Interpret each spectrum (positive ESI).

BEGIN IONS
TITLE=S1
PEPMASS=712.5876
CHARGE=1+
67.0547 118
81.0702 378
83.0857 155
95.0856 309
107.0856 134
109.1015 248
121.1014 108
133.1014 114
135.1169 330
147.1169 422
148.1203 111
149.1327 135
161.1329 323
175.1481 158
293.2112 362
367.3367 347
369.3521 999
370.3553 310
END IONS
Tentative composition C45H78NO5+. Estimated probability 0.69. Elutes at 7.4 min.
Annotated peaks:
  67.0547: C5H7+
  81.0702: C6H9+
  83.0857: C6H11+
  95.0856: C7H11+
  107.0856: C8H11+
  109.1015: C8H13+
  121.1014: C9H13+
  133.1014: C10H13+
  135.1169: C10H15+
  147.1169: C11H15+
  149.1327: C11H17+
  161.1329: C12H17+
  175.1481: C13H19+
  293.2112: C18H29O3+
  367.3367: C27H43+
  369.3521: C27H45+

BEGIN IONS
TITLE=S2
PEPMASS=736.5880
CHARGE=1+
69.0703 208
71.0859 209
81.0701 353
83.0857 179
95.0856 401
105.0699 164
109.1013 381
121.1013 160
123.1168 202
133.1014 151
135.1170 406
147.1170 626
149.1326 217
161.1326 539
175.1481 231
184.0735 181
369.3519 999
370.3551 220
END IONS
Tentative composition C47H78NO5+. Estimated probability 0.56. Elutes at 8.0 min.
Annotated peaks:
  69.0703: C5H9+
  71.0859: C5H11+
  81.0701: C6H9+
  83.0857: C6H11+
  95.0856: C7H11+
  105.0699: C8H9+
  109.1013: C8H13+
  121.1013: C9H13+
  123.1168: C9H15+
  133.1014: C10H13+
  135.1170: C10H15+
  147.1170: C11H15+
  149.1326: C11H17+
  161.1326: C12H17+
  175.1481: C13H19+
  184.0735: C9H12O4+•
  369.3519: C27H45+

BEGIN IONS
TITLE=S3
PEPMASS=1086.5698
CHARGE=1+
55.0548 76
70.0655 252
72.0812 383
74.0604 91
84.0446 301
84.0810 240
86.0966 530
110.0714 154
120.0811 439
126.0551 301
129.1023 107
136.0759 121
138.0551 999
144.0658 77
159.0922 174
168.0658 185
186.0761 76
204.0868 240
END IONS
Low-mass fragments fit 168.0658 C8H10NO3+, 159.0922 C10H11N2+, 144.0658 C6H10NO3+, 138.0551 C7H8NO2+, 136.0759 C8H10NO+, 129.1023 C6H13N2O+, 126.0551 C6H8NO2+, 120.0811 C8H10N+, 110.0714 C5H8N3+, 86.0966 C5H12N+, 84.0810 C5H10N+, 84.0446 C4H6NO+, 74.0604 C3H8NO+, 72.0812 C4H10N+, 70.0655 C4H8N+, 55.0548 C4H7+. No confident formula. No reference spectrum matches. Elutes at 4.2 min.

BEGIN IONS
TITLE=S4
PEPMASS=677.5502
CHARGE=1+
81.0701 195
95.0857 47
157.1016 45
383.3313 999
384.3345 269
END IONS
Tentative formulas, best first: C45H73O4+ 0.64. The first would be C45H72O4 as [M+H]+. If C45H73O4+: fragment formulas: 383.3313 C27H43O+, 157.1016 C12H13+, 95.0857 C7H11+, 81.0701 C6H9+. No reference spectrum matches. Elutes at 7.3 min.

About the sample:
MS platform: Q Exactive
Run type: blank
Method: C18 positive mode DDA Q Exactive
Project: Maternal Infant Mouse Antibiotics
Keywords: antibiotics, milk
